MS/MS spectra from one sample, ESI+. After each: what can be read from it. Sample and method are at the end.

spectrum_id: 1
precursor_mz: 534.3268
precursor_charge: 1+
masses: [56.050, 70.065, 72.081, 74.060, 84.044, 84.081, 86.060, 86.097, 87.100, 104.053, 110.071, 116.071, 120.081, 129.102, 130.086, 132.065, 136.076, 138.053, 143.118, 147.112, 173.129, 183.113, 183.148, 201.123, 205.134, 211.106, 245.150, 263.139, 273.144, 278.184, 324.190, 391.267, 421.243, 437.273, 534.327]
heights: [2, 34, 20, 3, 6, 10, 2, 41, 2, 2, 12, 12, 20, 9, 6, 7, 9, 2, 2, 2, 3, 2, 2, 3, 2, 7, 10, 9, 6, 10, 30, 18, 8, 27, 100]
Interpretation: Likely formula C25H45N5O6 ([M+Na]+, ion C25H45N5NaO6+). This ion alone may not settle the call. (p = 0.76). Elutes at 191 s.
Peak assignments: 534.327 precursor; 437.273 C20H38N4NaO5+ (C5H7NO lost); 391.267 C19H36N4NaO3+ (C6H9NO3 lost); 324.190 C14H27N3NaO4+; 273.144 C12H21N2O5+; 263.139 C14H19N2O3+; 245.150 C11H21N2O4+; 211.106 C8H16N2NaO3+; 205.134 C12H17N2O+; 201.123 C9H17N2O3+; 183.148 C10H19N2O+; 183.113 C9H15N2O2+; 147.112 C6H15N2O2+; 143.118 C7H15N2O+; 138.053 C5H9NNaO2+; 136.076 C8H10NO+; 132.065 C5H10NO3+; 130.086 C6H12NO2+; 129.102 C6H13N2O+; 120.081 C8H10N+; 116.071 C5H10NO2+; 110.071 C5H8N3+; 86.097 C5H12N+; 86.060 C4H8NO+; 84.081 C5H10N+; 84.044 C4H6NO+; 74.060 C3H8NO+; 72.081 C4H10N+; 70.065 C4H8N+; 56.050 C3H6N+

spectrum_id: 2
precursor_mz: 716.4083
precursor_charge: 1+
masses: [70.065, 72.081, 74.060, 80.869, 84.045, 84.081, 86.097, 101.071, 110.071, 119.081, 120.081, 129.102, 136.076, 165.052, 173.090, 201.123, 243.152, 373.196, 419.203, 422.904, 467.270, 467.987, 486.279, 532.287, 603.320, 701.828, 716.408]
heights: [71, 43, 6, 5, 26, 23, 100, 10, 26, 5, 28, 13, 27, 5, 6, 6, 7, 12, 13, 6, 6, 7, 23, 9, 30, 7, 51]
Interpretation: Ion formula probably C32H55N9NaO8+. This ion alone may not settle the call. (p = 0.70). Elutes at 186 s.
Peak assignments: 716.408 precursor; 201.123 C9H17N2O3+; 136.076 C8H10NO+; 129.102 C6H13N2O+; 120.081 C8H10N+; 119.081 C4H11N2O2+; 110.071 C5H8N3+; 101.071 C4H9N2O+; 86.097 C5H12N+; 84.081 C5H10N+; 84.045 C4H6NO+; 74.060 C3H8NO+; 72.081 C4H10N+; 70.065 C4H8N+

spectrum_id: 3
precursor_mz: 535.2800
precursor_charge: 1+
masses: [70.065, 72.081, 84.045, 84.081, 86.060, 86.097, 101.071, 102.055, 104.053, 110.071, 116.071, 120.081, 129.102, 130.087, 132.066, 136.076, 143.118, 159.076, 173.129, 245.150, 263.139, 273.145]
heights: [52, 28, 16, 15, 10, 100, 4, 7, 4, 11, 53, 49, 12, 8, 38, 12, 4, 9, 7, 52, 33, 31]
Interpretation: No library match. Formula candidates: C31H39N2O6+ (96% of fragment height). Assuming C31H39N2O6+: assigned ions: 273.145 C12H21N2O5+, 263.139 C14H19N2O3+, 245.150 C11H21N2O4+, 173.129 C8H17N2O2+, 159.076 C6H11N2O3+, 143.118 C7H15N2O+, 136.076 C8H10NO+, 132.066 C5H10NO3+, 130.087 C6H12NO2+, 129.102 C6H13N2O+, 120.081 C8H10N+, 116.071 C5H10NO2+, 102.055 C4H8NO2+, 101.071 C4H9N2O+, 86.097 C5H12N+, 86.060 C4H8NO+, 84.081 C5H10N+, 84.045 C4H6NO+, 72.081 C4H10N+, 70.065 C4H8N+. Elutes at 184 s.

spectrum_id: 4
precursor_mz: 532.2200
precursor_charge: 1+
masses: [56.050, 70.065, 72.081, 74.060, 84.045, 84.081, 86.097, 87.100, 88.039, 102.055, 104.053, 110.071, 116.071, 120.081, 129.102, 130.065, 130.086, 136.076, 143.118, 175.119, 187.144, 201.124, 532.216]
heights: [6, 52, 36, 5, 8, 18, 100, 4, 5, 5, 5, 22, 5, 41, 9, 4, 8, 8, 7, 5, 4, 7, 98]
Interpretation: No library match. Formula: undetermined. Low-mass fragments fit 143.118 C7H15N2O+, 136.076 C8H10NO+, 130.086 C6H12NO2+, 129.102 C6H13N2O+, 120.081 C8H10N+, 116.071 C5H10NO2+, 110.071 C5H8N3+, 86.097 C5H12N+, 84.081 C5H10N+, 84.045 C4H6NO+, 74.060 C3H8NO+, 72.081 C4H10N+, 70.065 C4H8N+, 56.050 C3H6N+. Often a marker: 120.081 (phenylalanine immonium), 110.071 (histidine immonium), 86.097 (leucine or isoleucine immonium); isomers are possible. Elutes at 194 s.

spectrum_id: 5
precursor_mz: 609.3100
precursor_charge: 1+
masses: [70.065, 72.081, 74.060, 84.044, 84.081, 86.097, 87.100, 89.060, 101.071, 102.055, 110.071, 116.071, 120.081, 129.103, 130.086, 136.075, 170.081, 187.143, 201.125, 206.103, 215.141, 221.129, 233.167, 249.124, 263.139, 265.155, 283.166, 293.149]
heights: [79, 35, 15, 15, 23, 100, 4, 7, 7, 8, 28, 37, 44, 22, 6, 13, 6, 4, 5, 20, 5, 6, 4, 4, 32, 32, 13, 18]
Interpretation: Likely formula C29H44N4O10 ([M+H]+, ion C29H45N4O10+). A better scan would help confirm this. (p = 0.73). Elutes at 180 s.
Peak assignments: 293.149 C15H21N2O4+; 283.166 C14H23N2O4+; 265.155 C14H21N2O3+; 263.139 C14H19N2O3+; 249.124 C13H17N2O3+; 221.129 C12H17N2O2+; 206.103 C8H16NO5+; 187.143 C9H19N2O2+; 170.081 C8H12NO3+; 136.075 C8H10NO+; 130.086 C6H12NO2+; 129.103 C6H13N2O+; 120.081 C8H10N+; 116.071 C5H10NO2+; 110.071 C5H8N3+; 102.055 C4H8NO2+; 101.071 C4H9N2O+; 89.060 C4H9O2+; 86.097 C5H12N+; 84.081 C5H10N+; 84.044 C4H6NO+; 74.060 C3H8NO+; 72.081 C4H10N+; 70.065 C4H8N+

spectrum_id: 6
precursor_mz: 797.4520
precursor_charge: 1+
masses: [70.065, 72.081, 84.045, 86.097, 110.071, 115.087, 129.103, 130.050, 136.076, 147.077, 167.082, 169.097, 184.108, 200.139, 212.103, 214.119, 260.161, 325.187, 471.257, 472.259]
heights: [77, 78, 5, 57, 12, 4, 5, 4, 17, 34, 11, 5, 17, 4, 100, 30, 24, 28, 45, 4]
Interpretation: Likely formula C35H60N10O11 ([M+H]+, ion C35H61N10O11+). (p = 0.77). Elutes at 180 s.
Peak assignments: 325.187 C15H25N4O4+; 260.161 C11H22N3O4+; 214.119 C9H16N3O3+; 212.103 C9H14N3O3+; 200.139 C9H18N3O2+; 184.108 C8H14N3O2+; 169.097 C8H13N2O2+; 167.082 C8H11N2O2+; 147.077 C5H11N2O3+; 136.076 C8H10NO+; 130.050 C5H8NO3+; 129.103 C6H13N2O+; 115.087 C5H11N2O+; 110.071 C5H8N3+; 86.097 C5H12N+; 84.045 C4H6NO+; 72.081 C4H10N+; 70.065 C4H8N+

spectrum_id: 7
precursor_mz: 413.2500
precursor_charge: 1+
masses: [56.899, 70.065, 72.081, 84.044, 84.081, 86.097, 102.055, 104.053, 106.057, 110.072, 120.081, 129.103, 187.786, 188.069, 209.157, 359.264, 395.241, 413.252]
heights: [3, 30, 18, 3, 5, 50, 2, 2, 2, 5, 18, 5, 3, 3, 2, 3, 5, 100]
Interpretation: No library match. Formula candidates: C18H33N6O5+ (78% of fragment height). Low-mass fragments fit 129.103 C6H13N2O+, 120.081 C8H10N+, 110.072 C5H8N3+, 86.097 C5H12N+, 84.081 C5H10N+, 84.044 C4H6NO+, 72.081 C4H10N+, 70.065 C4H8N+. Often a marker: 120.081 (phenylalanine immonium), 86.097 (leucine or isoleucine immonium), 70.065 (proline immonium); isomers are possible. Elutes at 190 s.

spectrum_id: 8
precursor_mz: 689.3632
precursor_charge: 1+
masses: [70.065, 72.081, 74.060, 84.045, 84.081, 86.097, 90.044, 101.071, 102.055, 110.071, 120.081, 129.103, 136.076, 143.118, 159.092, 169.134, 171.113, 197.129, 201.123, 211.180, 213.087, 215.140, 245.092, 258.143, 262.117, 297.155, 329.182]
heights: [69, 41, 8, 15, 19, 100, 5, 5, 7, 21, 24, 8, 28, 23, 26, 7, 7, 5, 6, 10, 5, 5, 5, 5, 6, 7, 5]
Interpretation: Ion formula probably C32H49N8O9+. (p = 0.59). Elutes at 188 s.
Peak assignments: 245.092 C13H13N2O3+; 215.140 C10H19N2O3+; 211.180 C12H23N2O+; 201.123 C9H17N2O3+; 197.129 C10H17N2O2+; 171.113 C8H15N2O2+; 169.134 C9H17N2O+; 159.092 C10H11N2+; 143.118 C7H15N2O+; 136.076 C8H10NO+; 129.103 C6H13N2O+; 120.081 C8H10N+; 110.071 C5H8N3+; 102.055 C4H8NO2+; 101.071 C4H9N2O+; 86.097 C5H12N+; 84.081 C5H10N+; 84.045 C4H6NO+; 74.060 C3H8NO+; 72.081 C4H10N+; 70.065 C4H8N+

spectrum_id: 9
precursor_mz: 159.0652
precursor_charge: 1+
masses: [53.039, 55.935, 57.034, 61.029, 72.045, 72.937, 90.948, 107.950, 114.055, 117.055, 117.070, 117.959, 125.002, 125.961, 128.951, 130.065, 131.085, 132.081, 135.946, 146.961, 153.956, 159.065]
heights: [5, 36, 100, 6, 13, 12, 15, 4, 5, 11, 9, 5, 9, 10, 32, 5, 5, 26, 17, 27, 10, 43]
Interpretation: Ion formula probably C7H11O4+. Elutes at 188 s.

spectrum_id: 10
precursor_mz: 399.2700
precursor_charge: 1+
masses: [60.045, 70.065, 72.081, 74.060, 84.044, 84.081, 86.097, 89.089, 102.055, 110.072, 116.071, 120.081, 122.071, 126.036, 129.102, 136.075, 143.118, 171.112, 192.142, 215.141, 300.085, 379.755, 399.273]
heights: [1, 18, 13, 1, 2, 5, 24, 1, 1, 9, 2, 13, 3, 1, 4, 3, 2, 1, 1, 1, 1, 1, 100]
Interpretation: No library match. Formula: undetermined. Low-mass fragments fit 143.118 C7H15N2O+, 136.075 C8H10NO+, 129.102 C6H13N2O+, 122.071 C6H8N3+, 120.081 C8H10N+, 116.071 C5H10NO2+, 110.072 C5H8N3+, 102.055 C4H8NO2+, 86.097 C5H12N+, 84.081 C5H10N+, 84.044 C4H6NO+, 74.060 C3H8NO+, 72.081 C4H10N+, 70.065 C4H8N+, 60.045 C2H6NO+. Often a marker: 120.081 (phenylalanine immonium), 110.072 (histidine immonium), 86.097 (leucine or isoleucine immonium); isomers are possible. Elutes at 187 s.

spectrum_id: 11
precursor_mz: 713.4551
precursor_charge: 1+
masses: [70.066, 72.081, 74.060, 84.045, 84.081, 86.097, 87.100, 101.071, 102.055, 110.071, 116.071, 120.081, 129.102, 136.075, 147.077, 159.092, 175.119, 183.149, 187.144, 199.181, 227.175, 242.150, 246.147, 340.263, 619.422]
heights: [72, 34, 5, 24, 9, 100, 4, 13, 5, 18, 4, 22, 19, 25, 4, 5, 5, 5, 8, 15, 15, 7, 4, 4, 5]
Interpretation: Ion formula probably C33H61N8O9+. (p = 0.69). Elutes at 189 s.
Peak assignments: 340.263 C23H34NO+; 246.147 C11H16N7+; 242.150 C11H20N3O3+; 227.175 C12H23N2O2+; 199.181 C11H23N2O+; 187.144 C9H19N2O2+; 183.149 C10H19N2O+; 175.119 C6H15N4O2+; 159.092 C10H11N2+; 147.077 C5H11N2O3+; 136.075 C8H10NO+; 129.102 C6H13N2O+; 120.081 C8H10N+; 116.071 C5H10NO2+; 110.071 C5H8N3+; 102.055 C4H8NO2+; 101.071 C4H9N2O+; 86.097 C5H12N+; 84.081 C5H10N+; 84.045 C4H6NO+; 74.060 C3H8NO+; 72.081 C4H10N+; 70.066 C4H8N+

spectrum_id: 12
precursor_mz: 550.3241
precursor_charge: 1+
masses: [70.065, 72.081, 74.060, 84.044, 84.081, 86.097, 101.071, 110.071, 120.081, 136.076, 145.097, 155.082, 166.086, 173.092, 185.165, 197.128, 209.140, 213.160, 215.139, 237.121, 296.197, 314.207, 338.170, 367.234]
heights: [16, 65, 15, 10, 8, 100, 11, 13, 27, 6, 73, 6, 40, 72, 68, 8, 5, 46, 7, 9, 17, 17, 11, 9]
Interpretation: Likely formula C27H43N5O7 ([M+H]+, ion C27H44N5O7+). (p = 0.75). Elutes at 180 s.
Peak assignments: 367.234 C18H31N4O4+ (C9H13NO3 lost); 338.170 C16H24N3O5+; 314.207 C15H28N3O4+; 296.197 C15H26N3O3+; 215.139 C10H19N2O3+; 213.160 C11H21N2O2+; 209.140 C10H17N4O+; 197.128 C10H17N2O2+; 185.165 C10H21N2O+; 173.092 C7H13N2O3+; 166.086 C9H12NO2+; 155.082 C7H11N2O2+; 145.097 C6H13N2O2+; 136.076 C8H10NO+; 120.081 C8H10N+; 110.071 C5H8N3+; 101.071 C4H9N2O+; 86.097 C5H12N+; 84.081 C5H10N+; 84.044 C4H6NO+; 74.060 C3H8NO+; 72.081 C4H10N+; 70.065 C4H8N+

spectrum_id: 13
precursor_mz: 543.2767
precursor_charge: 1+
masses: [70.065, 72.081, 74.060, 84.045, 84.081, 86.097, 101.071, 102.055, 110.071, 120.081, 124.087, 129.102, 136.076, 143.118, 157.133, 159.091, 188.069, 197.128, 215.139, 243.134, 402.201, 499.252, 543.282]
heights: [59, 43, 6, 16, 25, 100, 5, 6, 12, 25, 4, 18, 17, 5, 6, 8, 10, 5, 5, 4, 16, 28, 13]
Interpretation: Ion formula probably C23H39N6O9+. The call may need more than this one scan. (p = 0.55). Elutes at 182 s.
Peak assignments: 543.282 precursor; 499.252 C21H35N6O8+ (C2H4O lost); 402.201 C21H28N3O5+ (C2H11N3O4 lost); 243.134 C11H19N2O4+; 215.139 C10H19N2O3+; 197.128 C10H17N2O2+; 159.091 C10H11N2+; 157.133 C8H17N2O+; 143.118 C7H15N2O+; 136.076 C8H10NO+; 129.102 C6H13N2O+; 124.087 C6H10N3+; 120.081 C8H10N+; 110.071 C5H8N3+; 102.055 C4H8NO2+; 101.071 C4H9N2O+; 86.097 C5H12N+; 84.081 C5H10N+; 84.045 C4H6NO+; 74.060 C3H8NO+; 72.081 C4H10N+; 70.065 C4H8N+

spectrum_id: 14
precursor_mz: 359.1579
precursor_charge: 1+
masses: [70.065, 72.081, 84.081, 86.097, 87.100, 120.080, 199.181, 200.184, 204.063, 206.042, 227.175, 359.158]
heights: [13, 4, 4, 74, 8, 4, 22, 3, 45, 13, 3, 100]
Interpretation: Likely formula C17H24N2O5 ([M+Na]+, ion C17H24N2NaO5+). (p = 0.77). Elutes at 186 s.
Peak assignments: 359.158 precursor; 206.042 C8H9NNaO4+ (C9H15NO lost); 204.063 C9H11NNaO3+ (C8H13NO2 lost); 120.080 C8H10N+; 86.097 C5H12N+; 84.081 C5H10N+; 72.081 C4H10N+; 70.065 C4H8N+

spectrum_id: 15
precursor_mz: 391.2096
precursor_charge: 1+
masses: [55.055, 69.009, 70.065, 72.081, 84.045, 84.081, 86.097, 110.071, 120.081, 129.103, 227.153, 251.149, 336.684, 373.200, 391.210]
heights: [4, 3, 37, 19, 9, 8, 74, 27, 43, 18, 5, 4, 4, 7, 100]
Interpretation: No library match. Formula: undetermined. Low-mass fragments fit 129.103 C6H13N2O+, 120.081 C8H10N+, 110.071 C5H8N3+, 86.097 C5H12N+, 84.081 C5H10N+, 84.045 C4H6NO+, 72.081 C4H10N+, 70.065 C4H8N+. Often a marker: 120.081 (phenylalanine immonium), 110.071 (histidine immonium), 86.097 (leucine or isoleucine immonium); isomers are possible. Elutes at 189 s.

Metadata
Sample origin: Mus musculus
Acquired on: Q Exactive
Method: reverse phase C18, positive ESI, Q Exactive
Extract: methanol-water (1:1)
Material: caecum
Study: ABX 3D Mouse Plates 1-16
